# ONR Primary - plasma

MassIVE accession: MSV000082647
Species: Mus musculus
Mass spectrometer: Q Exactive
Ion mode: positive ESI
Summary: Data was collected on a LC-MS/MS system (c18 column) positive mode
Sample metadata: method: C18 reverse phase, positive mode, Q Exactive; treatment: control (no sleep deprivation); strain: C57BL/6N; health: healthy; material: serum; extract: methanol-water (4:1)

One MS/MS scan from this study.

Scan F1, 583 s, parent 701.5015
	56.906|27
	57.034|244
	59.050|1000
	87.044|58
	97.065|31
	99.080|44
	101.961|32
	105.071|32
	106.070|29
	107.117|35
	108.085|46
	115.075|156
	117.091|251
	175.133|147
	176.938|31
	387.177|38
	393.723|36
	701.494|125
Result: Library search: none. Tentative formulas, best first: C39H73O8S+, score 0.08. Fragments with one fitting formula: 117.091 C6H13O2+, 115.075 C6H11O2+, 87.044 C4H7O2+, 59.050 C3H7O+, 57.034 C3H5O+.
